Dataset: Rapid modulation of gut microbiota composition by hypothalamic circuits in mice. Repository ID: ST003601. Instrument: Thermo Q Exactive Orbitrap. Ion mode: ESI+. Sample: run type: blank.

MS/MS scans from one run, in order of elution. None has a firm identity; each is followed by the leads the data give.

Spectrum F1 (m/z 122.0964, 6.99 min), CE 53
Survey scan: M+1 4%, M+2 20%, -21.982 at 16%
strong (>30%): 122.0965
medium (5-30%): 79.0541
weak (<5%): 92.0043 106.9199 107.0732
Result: Ion C8H12N+, likely [M+H]+ of C8H11N; structure open.
Assigned peaks: 122.0965 C8H12N+ (precursor) | 107.0732 C7H9N+• | 79.0541 C6H7+ (C2H5N lost)
Possible structures for C8H11N [M+H]+ (probability): 2,5-Xylidine, Cc1ccc(C)c(N)c1: 0.25 | 2,4,6-Trimethylpyridine, Cc1cc(C)nc(C)c1: 0.17 | 3,5-Xylidine, Cc1cc(C)cc(N)c1: 0.11 | 2,4-Dimethylaniline, Cc1ccc(N)c(C)c1: 0.11 | other: 0.36

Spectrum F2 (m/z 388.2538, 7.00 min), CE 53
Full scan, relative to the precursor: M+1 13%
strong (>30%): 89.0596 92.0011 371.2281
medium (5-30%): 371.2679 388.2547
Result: [M+NH4]+ of C16H34O9; best candidate, uncertain: Octaethylene glycol, OCCOCCOCCOCCOCCOCCOCCOCCO.
Assigned peaks: 388.2547 C16H38NO9+ (precursor) | 371.2281 C16H35O9+ (NH3 lost) | 89.0596 C4H9O2+
Possible structures for C16H34O9 [M+NH4]+ (probability): Octaethylene glycol, OCCOCCOCCOCCOCCOCCOCCOCCO: 0.65 | other: 0.35

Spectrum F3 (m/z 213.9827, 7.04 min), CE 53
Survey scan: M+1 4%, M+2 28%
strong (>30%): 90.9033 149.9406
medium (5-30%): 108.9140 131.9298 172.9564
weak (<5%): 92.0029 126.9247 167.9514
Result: Reads as inorganic or metal-containing ion.

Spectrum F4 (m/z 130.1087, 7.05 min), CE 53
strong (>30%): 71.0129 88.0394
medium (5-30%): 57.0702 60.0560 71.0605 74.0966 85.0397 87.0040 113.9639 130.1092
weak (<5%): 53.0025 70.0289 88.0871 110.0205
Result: Ion C4H12N5+, likely [M+H]+ of C4H11N5; structure open. The spectrum may be mixed.

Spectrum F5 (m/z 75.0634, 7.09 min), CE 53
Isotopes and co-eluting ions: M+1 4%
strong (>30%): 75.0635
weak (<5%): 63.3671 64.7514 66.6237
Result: Ion formula C3H8NO+; adduct and structure open. The selected precursor is its M+1 isotope peak.

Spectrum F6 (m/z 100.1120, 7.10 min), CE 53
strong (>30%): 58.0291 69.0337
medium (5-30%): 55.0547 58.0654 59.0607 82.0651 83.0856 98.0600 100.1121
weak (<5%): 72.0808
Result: Ion formula C6H14N+; adduct and structure open. The spectrum may be mixed.

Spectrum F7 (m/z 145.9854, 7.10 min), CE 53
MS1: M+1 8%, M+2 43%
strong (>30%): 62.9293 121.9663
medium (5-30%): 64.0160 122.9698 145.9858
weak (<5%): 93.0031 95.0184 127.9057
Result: Reads as inorganic or metal-containing ion.

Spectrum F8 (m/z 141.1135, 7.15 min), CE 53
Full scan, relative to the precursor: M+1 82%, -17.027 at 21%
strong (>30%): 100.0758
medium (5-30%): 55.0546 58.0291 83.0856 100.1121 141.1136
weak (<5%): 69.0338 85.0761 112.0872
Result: No annotation.

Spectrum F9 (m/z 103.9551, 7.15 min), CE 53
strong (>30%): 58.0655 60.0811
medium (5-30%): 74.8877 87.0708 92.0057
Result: No confident match or formula.

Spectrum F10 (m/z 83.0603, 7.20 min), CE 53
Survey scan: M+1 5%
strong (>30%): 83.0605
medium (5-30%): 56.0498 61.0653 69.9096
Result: Best ion formula, uncertain: C4H7N2+.

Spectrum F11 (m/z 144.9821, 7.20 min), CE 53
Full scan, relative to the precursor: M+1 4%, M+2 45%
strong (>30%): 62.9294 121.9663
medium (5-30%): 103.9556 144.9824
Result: Reads as inorganic or metal-containing ion.

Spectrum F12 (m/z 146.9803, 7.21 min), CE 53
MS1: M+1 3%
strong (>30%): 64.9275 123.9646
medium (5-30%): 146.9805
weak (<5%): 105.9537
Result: Reads as inorganic or metal-containing ion.

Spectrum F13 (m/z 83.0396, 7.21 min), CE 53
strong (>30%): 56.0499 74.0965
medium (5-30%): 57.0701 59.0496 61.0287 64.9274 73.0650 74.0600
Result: No confident match or formula. The spectrum may be mixed.

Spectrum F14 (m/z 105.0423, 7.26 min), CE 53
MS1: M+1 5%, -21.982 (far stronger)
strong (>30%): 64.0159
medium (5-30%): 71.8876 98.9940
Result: Best ion formula, uncertain: C4H6N2Na+. This ion alone may not settle the call.
Assigned peaks: 64.0159 C2H3NNa+ (C2H3N lost)

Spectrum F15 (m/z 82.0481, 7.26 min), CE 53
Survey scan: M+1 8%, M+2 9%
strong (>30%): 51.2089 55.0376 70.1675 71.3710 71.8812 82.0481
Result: Ion formula C4H5N2+; adduct and structure open. The selected precursor is its M+1 isotope peak.

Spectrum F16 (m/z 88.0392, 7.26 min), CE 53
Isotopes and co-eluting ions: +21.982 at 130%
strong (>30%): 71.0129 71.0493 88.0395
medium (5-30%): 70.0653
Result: Ion formula C3H6NO2+; adduct and structure open. A better scan would help confirm this.
Assigned peaks: 88.0395 C3H6NO2+ (precursor) | 71.0129 C3H3O2+ (NH3 lost)
